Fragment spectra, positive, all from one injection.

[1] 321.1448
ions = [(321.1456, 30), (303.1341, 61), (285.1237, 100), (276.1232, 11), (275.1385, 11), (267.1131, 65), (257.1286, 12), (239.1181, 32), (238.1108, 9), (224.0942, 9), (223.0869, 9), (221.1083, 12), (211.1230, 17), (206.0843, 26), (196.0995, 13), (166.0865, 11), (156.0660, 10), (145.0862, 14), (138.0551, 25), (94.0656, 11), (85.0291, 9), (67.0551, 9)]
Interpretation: Tentatively Cc1ncc(CO)c(Cc2nc(C)c(O)c(CO)c2CO)c1O or a related isomer (C16H20N2O5, [M+H]+). Class: Pyridines and derivatives. Collision energy 27.5.
Assigned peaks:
  67.0551 = C5H7+
  85.0291 = C4H5O2+
  94.0656 = C6H8N+
  138.0551 = C7H8NO2+ (C9H13NO3 lost)
  145.0862 = C7H13O3+ (C9H8N2O2 lost)
  156.0660 = C7H10NO3+ (C9H11NO2 lost)
  166.0865 = C9H12NO2+ (C7H9NO3 lost)
  196.0995 = C13H12N2+•
  206.0843 = C14H10N2+•
  211.1230 = C14H15N2+ (C2H6O5 lost)
  221.1083 = C15H13N2+ (CH8O5 lost)
  223.0869 = C14H11N2O+ (C2H10O4 lost)
  239.1181 = C15H15N2O+ (CH6O4 lost)
  257.1286 = C15H17N2O2+ (CH2O2 + H2O lost)
  267.1131 = C16H15N2O2+ (3 H2O lost)
  276.1232 = C15H18NO4+ (CH3NO lost)
  285.1237 = C16H17N2O3+ (2 H2O lost)
  303.1341 = C16H19N2O4+ (H2O lost)
  321.1456 = C16H21N2O5+ precursor
Structure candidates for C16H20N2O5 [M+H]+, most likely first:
  Cc1ncc(CO)c(Cc2nc(C)c(O)c(CO)c2CO)c1O 32%
  Cc1ncc(CO)c(CO)c1Oc1c(C)ncc(CO)c1CO 5%
  Cc1ncc(Cc2nc(C)c(O)c(CO)c2CO)c(CO)c1O 4%
  none of these 59%

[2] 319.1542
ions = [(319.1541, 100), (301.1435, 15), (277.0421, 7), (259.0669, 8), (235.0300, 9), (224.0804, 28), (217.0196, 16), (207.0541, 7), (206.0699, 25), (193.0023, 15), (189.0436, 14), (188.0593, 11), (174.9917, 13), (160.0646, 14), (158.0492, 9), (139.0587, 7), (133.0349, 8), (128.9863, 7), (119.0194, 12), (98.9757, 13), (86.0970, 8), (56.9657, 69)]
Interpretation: Probably not a sample metabolite as such: calcium adduct ion, CaC12H27N2O5+. Collision energy 27.5.

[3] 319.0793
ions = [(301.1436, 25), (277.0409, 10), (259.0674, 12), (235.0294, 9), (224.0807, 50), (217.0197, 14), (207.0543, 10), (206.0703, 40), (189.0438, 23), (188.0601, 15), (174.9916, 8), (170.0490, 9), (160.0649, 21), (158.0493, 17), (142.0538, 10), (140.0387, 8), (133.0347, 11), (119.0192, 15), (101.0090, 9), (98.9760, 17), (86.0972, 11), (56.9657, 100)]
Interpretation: No confident match or formula. Collision energy 27.5.

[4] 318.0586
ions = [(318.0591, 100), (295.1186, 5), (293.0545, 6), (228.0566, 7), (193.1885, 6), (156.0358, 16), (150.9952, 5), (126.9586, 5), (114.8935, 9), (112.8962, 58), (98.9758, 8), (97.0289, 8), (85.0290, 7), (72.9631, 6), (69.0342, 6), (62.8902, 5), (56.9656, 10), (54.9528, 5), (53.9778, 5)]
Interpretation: By mass alone: 97.0289 C5H5O2+, 85.0290 C4H5O2+, 69.0342 C4H5O+. Collision energy 27.5.

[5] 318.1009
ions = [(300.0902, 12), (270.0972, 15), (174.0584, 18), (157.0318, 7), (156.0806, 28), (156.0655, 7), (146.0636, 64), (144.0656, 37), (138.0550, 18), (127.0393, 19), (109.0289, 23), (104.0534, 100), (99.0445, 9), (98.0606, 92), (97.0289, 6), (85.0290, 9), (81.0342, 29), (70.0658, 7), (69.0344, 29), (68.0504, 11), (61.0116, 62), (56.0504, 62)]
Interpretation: C13H20NO6S+; most likely C13H19NO6S as [M+H]+. No structure assigned. Collision energy 27.5.
Assigned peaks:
  56.0504 = C3H6N+
  61.0116 = C2H5S+
  68.0504 = C4H6N+
  69.0344 = C4H5O+
  70.0658 = C4H8N+
  81.0342 = C5H5O+
  85.0290 = C4H5O2+
  97.0289 = C5H5O2+
  98.0606 = C5H8NO+
  99.0445 = C5H7O2+
  104.0534 = C4H10NS+
  109.0289 = C6H5O2+
  127.0393 = C6H7O3+ (C7H13NO3S lost)
  138.0550 = C7H8NO2+ (C6H12O4S lost)
  144.0656 = C6H10NO3+ (C7H10O3S lost)
  146.0636 = C6H12NOS+ (C7H8O5 lost)
  156.0655 = C7H10NO3+ (C6H10O3S lost)
  156.0806 = C11H10N+ (C2H10O6S lost)
  157.0318 = C7H9O2S+ (C6H11NO4 lost)
  174.0584 = C7H12NO2S+ (C6H8O4 lost)
  270.0972 = C12H16NO6+ (CH4S lost)
  300.0902 = C13H18NO5S+ (H2O lost)

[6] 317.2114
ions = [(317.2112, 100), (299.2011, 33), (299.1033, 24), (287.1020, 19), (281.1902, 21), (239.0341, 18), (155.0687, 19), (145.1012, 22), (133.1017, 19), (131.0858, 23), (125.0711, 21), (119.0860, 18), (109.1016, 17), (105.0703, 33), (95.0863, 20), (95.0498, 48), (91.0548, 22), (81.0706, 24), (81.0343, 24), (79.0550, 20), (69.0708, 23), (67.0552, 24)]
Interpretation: Neutral losses: H2O to 299.2011, 2 H2O to 281.1902. By mass alone: 145.1012 C11H13+, 133.1017 C10H13+, 131.0858 C10H11+, 125.0711 C6H9N2O+, 119.0860 C9H11+, 109.1016 C8H13+, 105.0703 C8H9+, 95.0498 C6H7O+, 91.0548 C7H7+, 81.0706 C6H9+. Collision energy 27.5.

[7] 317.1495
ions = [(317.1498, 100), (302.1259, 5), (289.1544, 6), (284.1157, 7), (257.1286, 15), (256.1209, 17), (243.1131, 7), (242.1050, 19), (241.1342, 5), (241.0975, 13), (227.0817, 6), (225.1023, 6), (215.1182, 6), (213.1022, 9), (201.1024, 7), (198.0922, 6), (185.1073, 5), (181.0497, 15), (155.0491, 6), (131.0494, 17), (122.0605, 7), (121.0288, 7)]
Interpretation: Ion formula probably C17H21N2O4+. Collision energy 27.5.
Assigned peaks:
  121.0288 = C7H5O2+ (C10H16N2O2 lost)
  122.0605 = C7H8NO+ (C10H13NO3 lost)
  131.0494 = C9H7O+ (C8H14N2O3 lost)
  155.0491 = C11H7O+ (C6H14N2O3 lost)
  181.0497 = C9H9O4+ (C8H12N2 lost)
  185.1073 = C12H13N2+ (C5H8O4 lost)
  198.0922 = C13H12NO+ (C4H9NO3 lost)
  201.1024 = C12H13N2O+ (C5H8O3 lost)
  213.1022 = C13H13N2O+ (C4H8O3 lost)
  215.1182 = C13H15N2O+ (C4H6O3 lost)
  225.1023 = C14H13N2O+ (C3H8O3 lost)
  227.0817 = C13H11N2O2+ (C4H10O2 lost)
  241.0975 = C14H13N2O2+ (C3H8O2 lost)
  241.1342 = C15H17N2O+ (C2H4O3 lost)
  242.1050 = C14H14N2O2+•
  243.1131 = C14H15N2O2+ (C3H6O2 lost)
  256.1209 = C15H16N2O2+•
  257.1286 = C15H17N2O2+ (C2H4O2 lost)
  284.1157 = C16H16N2O3+•
  289.1544 = C16H21N2O3+ (CO lost)
  302.1259 = C16H18N2O4+•
  317.1498 = C17H21N2O4+ precursor

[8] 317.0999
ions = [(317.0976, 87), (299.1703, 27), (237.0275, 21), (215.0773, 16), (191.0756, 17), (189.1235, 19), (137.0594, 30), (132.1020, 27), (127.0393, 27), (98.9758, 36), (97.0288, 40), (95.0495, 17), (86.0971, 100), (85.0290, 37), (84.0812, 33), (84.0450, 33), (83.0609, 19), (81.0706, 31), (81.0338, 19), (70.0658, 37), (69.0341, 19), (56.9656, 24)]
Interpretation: By mass alone: 132.1020 C6H14NO2+, 127.0393 C6H7O3+, 97.0288 C5H5O2+, 95.0495 C6H7O+, 86.0971 C5H12N+, 85.0290 C4H5O2+, 84.0812 C5H10N+, 84.0450 C4H6NO+, 83.0609 C4H7N2+, 81.0338 C5H5O+, 69.0341 C4H5O+. Collision energy 27.5.

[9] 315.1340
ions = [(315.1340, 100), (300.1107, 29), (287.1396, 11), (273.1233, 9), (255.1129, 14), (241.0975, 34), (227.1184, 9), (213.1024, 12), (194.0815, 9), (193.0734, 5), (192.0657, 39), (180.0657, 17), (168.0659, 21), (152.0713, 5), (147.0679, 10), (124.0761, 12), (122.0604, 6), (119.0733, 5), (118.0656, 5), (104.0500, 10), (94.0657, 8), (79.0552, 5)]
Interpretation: Ion formula probably C17H19N2O4+. The call may need more than this one scan. Collision energy 27.5.
Assigned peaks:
  79.0552 = C6H7+
  94.0657 = C6H8N+
  104.0500 = C7H6N+
  118.0656 = C8H8N+ (C9H11NO4 lost)
  119.0733 = C8H9N+•
  122.0604 = C7H8NO+ (C10H11NO3 lost)
  124.0761 = C7H10NO+ (C10H9NO3 lost)
  147.0679 = C9H9NO+•
  152.0713 = C8H10NO2+ (C9H9NO2 lost)
  168.0659 = C8H10NO3+ (C9H9NO lost)
  180.0657 = C9H10NO3+ (C8H9NO lost)
  192.0657 = C10H10NO3+ (C7H9NO lost)
  193.0734 = C10H11NO3+•
  194.0815 = C10H12NO3+ (C7H7NO lost)
  213.1024 = C13H13N2O+ (C4H6O3 lost)
  227.1184 = C14H15N2O+ (C3H4O3 lost)
  241.0975 = C14H13N2O2+ (C3H6O2 lost)
  255.1129 = C15H15N2O2+ (C2H4O2 lost)
  273.1233 = C15H17N2O3+ (C2H2O lost)
  287.1396 = C16H19N2O3+ (CO lost)
  300.1107 = C16H16N2O4+•
  315.1340 = C17H19N2O4+ precursor
Structure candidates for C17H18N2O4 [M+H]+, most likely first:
  DMCM, CCc1c(C(=O)OC)ncc2[nH]c3cc(OC)c(OC)cc3c12 11%
  none of these 89%

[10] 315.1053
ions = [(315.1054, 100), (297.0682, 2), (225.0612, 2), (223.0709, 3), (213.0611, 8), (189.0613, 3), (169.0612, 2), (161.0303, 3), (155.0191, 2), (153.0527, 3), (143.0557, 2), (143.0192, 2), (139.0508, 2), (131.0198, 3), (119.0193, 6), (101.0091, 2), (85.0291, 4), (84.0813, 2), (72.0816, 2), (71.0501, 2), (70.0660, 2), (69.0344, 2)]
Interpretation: Neutral losses: C6H10O5 to 153.0527. By mass alone: 169.0612 C7H9N2O3+, 139.0508 C6H7N2O2+, 85.0291 C4H5O2+, 84.0813 C5H10N+. Collision energy 27.5.

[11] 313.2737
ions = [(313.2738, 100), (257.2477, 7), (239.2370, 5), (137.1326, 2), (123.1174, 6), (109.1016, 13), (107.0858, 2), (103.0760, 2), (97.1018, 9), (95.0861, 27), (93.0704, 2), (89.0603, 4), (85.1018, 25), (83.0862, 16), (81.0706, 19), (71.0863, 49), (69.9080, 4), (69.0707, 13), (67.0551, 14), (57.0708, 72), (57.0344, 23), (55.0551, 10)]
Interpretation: Likely the lipid MG 16:0 (C19H38O4, [M+H-H2O]+). Collision energy 27.5.
Assigned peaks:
  55.0551 = C4H7+
  57.0344 = C3H5O+
  57.0708 = C4H9+
  67.0551 = C5H7+
  69.0707 = C5H9+
  71.0863 = C5H11+
  81.0706 = C6H9+
  83.0862 = C6H11+
  85.1018 = C6H13+
  95.0861 = C7H11+
  97.1018 = C7H13+
  109.1016 = C8H13+
  123.1174 = C9H15+ (C10H22O3 lost)
  239.2370 = C16H31O+ (C3H6O2 lost)
  257.2477 = C16H33O2+ (C3H4O lost)
  313.2738 = C19H37O3+ precursor

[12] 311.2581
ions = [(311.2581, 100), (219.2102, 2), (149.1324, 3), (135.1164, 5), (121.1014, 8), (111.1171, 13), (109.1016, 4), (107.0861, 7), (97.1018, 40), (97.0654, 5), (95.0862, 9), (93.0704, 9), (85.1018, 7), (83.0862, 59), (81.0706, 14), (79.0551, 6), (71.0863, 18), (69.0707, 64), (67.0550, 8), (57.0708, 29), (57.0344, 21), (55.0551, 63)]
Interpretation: Tentatively the lipid MG 16:1 (C19H36O4, [M+H-H2O]+). Collision energy 27.5.
Assigned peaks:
  55.0551 = C4H7+
  57.0344 = C3H5O+
  57.0708 = C4H9+
  67.0550 = C5H7+
  69.0707 = C5H9+
  71.0863 = C5H11+
  79.0551 = C6H7+
  81.0706 = C6H9+
  83.0862 = C6H11+
  85.1018 = C6H13+
  93.0704 = C7H9+
  95.0862 = C7H11+
  97.0654 = C6H9O+
  97.1018 = C7H13+
  107.0861 = C8H11+
  109.1016 = C8H13+
  111.1171 = C8H15+
  121.1014 = C9H13+ (C10H22O3 lost)
  135.1164 = C10H15+ (C9H20O3 lost)
  149.1324 = C11H17+ (C8H18O3 lost)
  311.2581 = C19H35O3+ precursor

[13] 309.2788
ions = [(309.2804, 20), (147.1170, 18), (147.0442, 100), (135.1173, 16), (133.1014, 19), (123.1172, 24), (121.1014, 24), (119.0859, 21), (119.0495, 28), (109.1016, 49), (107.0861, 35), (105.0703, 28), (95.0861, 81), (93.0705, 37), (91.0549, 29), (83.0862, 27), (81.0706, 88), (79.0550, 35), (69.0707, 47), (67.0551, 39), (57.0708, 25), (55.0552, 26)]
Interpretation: Ion formula C20H37O2+; adduct and structure open. Collision energy 27.5.
Assigned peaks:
  55.0552 = C4H7+
  57.0708 = C4H9+
  67.0551 = C5H7+
  69.0707 = C5H9+
  79.0550 = C6H7+
  81.0706 = C6H9+
  83.0862 = C6H11+
  91.0549 = C7H7+
  93.0705 = C7H9+
  95.0861 = C7H11+
  105.0703 = C8H9+
  107.0861 = C8H11+
  109.1016 = C8H13+
  119.0859 = C9H11+ (C11H26O2 lost)
  121.1014 = C9H13+ (C11H24O2 lost)
  123.1172 = C9H15+ (C11H22O2 lost)
  133.1014 = C10H13+ (C10H24O2 lost)
  135.1173 = C10H15+ (C10H22O2 lost)
  147.1170 = C11H15+ (C9H22O2 lost)
  309.2804 = C20H37O2+ precursor

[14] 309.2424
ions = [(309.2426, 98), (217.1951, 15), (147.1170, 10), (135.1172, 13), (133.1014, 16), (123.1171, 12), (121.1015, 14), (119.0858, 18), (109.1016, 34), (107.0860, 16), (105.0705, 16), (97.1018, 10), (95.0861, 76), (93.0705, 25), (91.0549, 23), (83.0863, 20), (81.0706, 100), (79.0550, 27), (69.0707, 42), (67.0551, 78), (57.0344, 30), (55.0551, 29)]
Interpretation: Tentatively the lipid MG 16:2 (C19H34O4, [M+H-H2O]+). Collision energy 27.5.
Assigned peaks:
  55.0551 = C4H7+
  57.0344 = C3H5O+
  67.0551 = C5H7+
  69.0707 = C5H9+
  79.0550 = C6H7+
  81.0706 = C6H9+
  83.0863 = C6H11+
  91.0549 = C7H7+
  93.0705 = C7H9+
  95.0861 = C7H11+
  97.1018 = C7H13+
  105.0705 = C8H9+
  107.0860 = C8H11+
  109.1016 = C8H13+
  119.0858 = C9H11+ (C10H22O3 lost)
  121.1015 = C9H13+ (C10H20O3 lost)
  123.1171 = C9H15+ (C10H18O3 lost)
  133.1014 = C10H13+ (C9H20O3 lost)
  135.1172 = C10H15+ (C9H18O3 lost)
  147.1170 = C11H15+ (C8H18O3 lost)
  217.1951 = C16H25+ (C3H8O3 lost)
  309.2426 = C19H33O3+ precursor

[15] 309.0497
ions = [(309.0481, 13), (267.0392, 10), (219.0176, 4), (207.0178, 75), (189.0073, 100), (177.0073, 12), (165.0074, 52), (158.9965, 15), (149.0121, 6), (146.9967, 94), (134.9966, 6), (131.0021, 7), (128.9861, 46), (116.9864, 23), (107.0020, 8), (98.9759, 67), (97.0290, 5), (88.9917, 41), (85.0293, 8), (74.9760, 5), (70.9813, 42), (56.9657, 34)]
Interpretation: Neutral losses: C5H8O4 to 177.0073, C6H10O5 to 146.9967, C6H12O6 to 128.9861. By mass alone: 97.0290 C5H5O2+. Collision energy 27.5.

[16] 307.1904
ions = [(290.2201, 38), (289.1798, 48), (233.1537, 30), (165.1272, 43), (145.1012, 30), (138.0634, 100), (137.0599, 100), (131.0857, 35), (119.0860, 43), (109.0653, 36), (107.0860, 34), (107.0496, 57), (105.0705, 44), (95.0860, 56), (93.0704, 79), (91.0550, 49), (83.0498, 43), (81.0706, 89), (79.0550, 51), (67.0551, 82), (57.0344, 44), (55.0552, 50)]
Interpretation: C18H27O4+; most likely C18H26O4 as [M+H]+. No structure assigned. Collision energy 27.5.
Assigned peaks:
  55.0552 = C4H7+
  57.0344 = C3H5O+
  67.0551 = C5H7+
  79.0550 = C6H7+
  81.0706 = C6H9+
  83.0498 = C5H7O+
  91.0550 = C7H7+
  93.0704 = C7H9+
  95.0860 = C7H11+
  105.0705 = C8H9+
  107.0496 = C7H7O+
  107.0860 = C8H11+
  109.0653 = C7H9O+ (C11H18O3 lost)
  119.0860 = C9H11+ (C9H16O4 lost)
  131.0857 = C10H11+ (C8H16O4 lost)
  137.0599 = C8H9O2+ (C10H18O2 lost)
  145.1012 = C11H13+ (C7H14O4 lost)
  165.1272 = C11H17O+ (C7H10O3 lost)
  233.1537 = C15H21O2+ (C3H6O2 lost)
  289.1798 = C18H25O3+ (H2O lost)

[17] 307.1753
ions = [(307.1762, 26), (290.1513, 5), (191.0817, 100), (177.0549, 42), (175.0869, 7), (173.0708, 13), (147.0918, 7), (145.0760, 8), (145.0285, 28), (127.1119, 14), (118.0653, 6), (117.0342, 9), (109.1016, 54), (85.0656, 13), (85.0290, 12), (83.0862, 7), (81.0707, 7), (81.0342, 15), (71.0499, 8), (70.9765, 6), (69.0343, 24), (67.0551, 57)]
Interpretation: C14H27O7+; most likely C14H26O7 as [M+H]+. No structure assigned. Collision energy 27.5.
Assigned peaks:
  67.0551 = C5H7+
  69.0343 = C4H5O+
  71.0499 = C4H7O+
  81.0342 = C5H5O+
  81.0707 = C6H9+
  83.0862 = C6H11+
  85.0290 = C4H5O2+
  85.0656 = C5H9O+
  109.1016 = C8H13+ (C6H14O7 lost)
  117.0342 = C8H5O+ (C6H22O6 lost)
  127.1119 = C8H15O+ (C6H12O6 lost)
  145.0285 = C9H5O2+ (C5H22O5 lost)
  307.1762 = C14H27O7+ precursor

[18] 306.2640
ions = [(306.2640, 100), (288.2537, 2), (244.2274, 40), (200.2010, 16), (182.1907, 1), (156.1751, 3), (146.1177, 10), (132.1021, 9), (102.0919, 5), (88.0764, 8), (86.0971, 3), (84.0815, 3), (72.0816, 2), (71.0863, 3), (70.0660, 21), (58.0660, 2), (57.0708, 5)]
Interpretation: [M+H]+ of C16H35NO4; best candidate, uncertain: 2-[2-[2-(2-hydroxyethoxy)ethyl-octylamino]ethoxy]ethanol, CCCCCCCCN(CCOCCO)CCOCCO. Collision energy 27.5.
Assigned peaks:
  57.0708 = C4H9+
  58.0660 = C3H8N+
  70.0660 = C4H8N+
  71.0863 = C5H11+
  72.0816 = C4H10N+
  84.0815 = C5H10N+
  86.0971 = C5H12N+
  88.0764 = C4H10NO+
  102.0919 = C5H12NO+
  132.1021 = C6H14NO2+ (C10H22O2 lost)
  146.1177 = C7H16NO2+ (C9H20O2 lost)
  156.1751 = C10H22N+ (C6H14O4 lost)
  200.2010 = C12H26NO+ (C4H10O3 lost)
  244.2274 = C14H30NO2+ (C2H6O2 lost)
  306.2640 = C16H36NO4+ precursor
Structure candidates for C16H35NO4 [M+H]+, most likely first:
  2-[2-[2-(2-hydroxyethoxy)ethyl-octylamino]ethoxy]ethanol, CCCCCCCCN(CCOCCO)CCOCCO 59%
  none of these 41%

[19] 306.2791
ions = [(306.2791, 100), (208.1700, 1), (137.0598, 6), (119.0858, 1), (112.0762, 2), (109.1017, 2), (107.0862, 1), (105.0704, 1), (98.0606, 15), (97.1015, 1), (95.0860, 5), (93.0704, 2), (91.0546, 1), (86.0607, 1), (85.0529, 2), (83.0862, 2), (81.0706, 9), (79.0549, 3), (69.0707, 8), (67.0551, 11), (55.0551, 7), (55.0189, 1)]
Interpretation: C20H36NO+; most likely C20H35NO as [M+H]+. No structure assigned. Collision energy 27.5.
Assigned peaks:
  55.0189 = C3H3O+
  55.0551 = C4H7+
  67.0551 = C5H7+
  69.0707 = C5H9+
  79.0549 = C6H7+
  81.0706 = C6H9+
  83.0862 = C6H11+
  86.0607 = C4H8NO+
  91.0546 = C7H7+
  93.0704 = C7H9+
  95.0860 = C7H11+
  97.1015 = C7H13+
  98.0606 = C5H8NO+
  105.0704 = C8H9+
  107.0862 = C8H11+ (C12H25NO lost)
  109.1017 = C8H13+ (C12H23NO lost)
  112.0762 = C6H10NO+ (C14H26 lost)
  119.0858 = C9H11+ (C11H25NO lost)
  208.1700 = C13H22NO+ (C7H14 lost)
  306.2791 = C20H36NO+ precursor
Structure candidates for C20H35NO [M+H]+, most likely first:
  2-[(8Z,11Z)-heptadeca-8,11-dienyl]-4,5-dihydro-1,3-oxazole, CCCCCC=CCC=CCCCCCCCC1=NCCO1 49%
  none of these 51%

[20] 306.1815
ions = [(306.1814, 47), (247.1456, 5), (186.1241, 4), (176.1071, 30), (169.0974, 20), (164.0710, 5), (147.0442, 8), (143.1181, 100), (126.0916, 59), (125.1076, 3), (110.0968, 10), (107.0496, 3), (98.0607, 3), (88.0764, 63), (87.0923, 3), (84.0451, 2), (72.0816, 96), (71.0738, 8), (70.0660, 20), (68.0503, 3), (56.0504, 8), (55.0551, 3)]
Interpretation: C16H24N3O3+; most likely C16H23N3O3 as [M+H]+. No structure assigned. Collision energy 27.5.
Assigned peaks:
  56.0504 = C3H6N+
  70.0660 = C4H8N+
  72.0816 = C4H10N+
  88.0764 = C4H10NO+
  110.0968 = C7H12N+ (C9H12N2O3 lost)
  126.0916 = C7H12NO+ (C9H12N2O2 lost)
  143.1181 = C7H15N2O+ (C9H9NO2 lost)
  147.0442 = C9H7O2+ (C7H17N3O lost)
  164.0710 = C9H10NO2+ (C7H14N2O lost)
  169.0974 = C8H13N2O2+ (C8H11NO lost)
  176.1071 = C11H14NO+ (C5H10N2O2 lost)
  247.1456 = C14H19N2O2+ (C2H5NO lost)
  306.1814 = C16H24N3O3+ precursor

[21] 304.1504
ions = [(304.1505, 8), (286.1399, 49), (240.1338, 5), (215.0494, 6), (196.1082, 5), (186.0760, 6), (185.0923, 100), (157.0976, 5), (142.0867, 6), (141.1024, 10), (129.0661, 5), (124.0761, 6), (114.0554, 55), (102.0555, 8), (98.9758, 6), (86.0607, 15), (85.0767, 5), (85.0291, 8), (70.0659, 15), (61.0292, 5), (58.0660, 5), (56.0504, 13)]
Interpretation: [M+H]+ of C12H21N3O6, probably Nicotianamine, NC(CCNC(CCN1CCC1C(=O)O)C(=O)O)C(=O)O. Class: Carboxylic acids and derivatives. Collision energy 27.5.
Assigned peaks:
  56.0504 = C3H6N+
  58.0660 = C3H8N+
  61.0292 = C2H5O2+
  70.0659 = C4H8N+
  85.0291 = C4H5O2+
  85.0767 = C4H9N2+
  86.0607 = C4H8NO+
  102.0555 = C4H8NO2+
  114.0554 = C5H8NO2+ (piece *CN1CCC1C(=O)O)
  124.0761 = C7H10NO+ (C5H12N2O5 lost)
  129.0661 = C5H9N2O2+ (C7H13NO4 lost)
  141.1024 = C7H13N2O+ (C5H9NO5 lost)
  142.0867 = C7H12NO2+ (C5H10N2O4 lost)
  157.0976 = C7H13N2O2+ (C5H9NO4 lost)
  185.0923 = C8H13N2O3+ (C4H9NO3 lost)
  186.0760 = C8H12NO4+ (piece *C(CCN1CCC1C(=O)O)C(=O)O)
  196.1082 = C9H14N3O2+ (C3H8O4 lost)
  286.1399 = C12H20N3O5+ (H2O lost)
  304.1505 = C12H22N3O6+ precursor
Structure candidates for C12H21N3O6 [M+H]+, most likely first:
  Nicotianamine, NC(CCNC(CCN1CCC1C(=O)O)C(=O)O)C(=O)O 74%
  none of these 26%

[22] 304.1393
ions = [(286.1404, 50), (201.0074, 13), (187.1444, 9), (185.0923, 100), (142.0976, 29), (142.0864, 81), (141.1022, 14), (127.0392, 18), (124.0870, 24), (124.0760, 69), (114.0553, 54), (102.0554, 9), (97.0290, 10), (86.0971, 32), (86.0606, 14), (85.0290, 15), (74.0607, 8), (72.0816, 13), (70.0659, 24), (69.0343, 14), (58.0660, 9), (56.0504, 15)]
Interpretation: Ion formula probably C13H22NO7+. Collision energy 27.5.
Assigned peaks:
  56.0504 = C3H6N+
  58.0660 = C3H8N+
  69.0343 = C4H5O+
  70.0659 = C4H8N+
  72.0816 = C4H10N+
  74.0607 = C3H8NO+
  85.0290 = C4H5O2+
  86.0606 = C4H8NO+
  86.0971 = C5H12N+
  97.0290 = C5H5O2+
  102.0554 = C4H8NO2+
  114.0553 = C5H8NO2+ (C8H14O5 lost)
  124.0760 = C7H10NO+ (C6H12O6 lost)
  127.0392 = C6H7O3+ (C7H15NO4 lost)
  142.0864 = C7H12NO2+ (C6H10O5 lost)

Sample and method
Study organism: Perilla frutescens
MS platform: Q Exactive
Study: Reference metabolome of Perilla frutescens, several tissues, redundant spectra removed
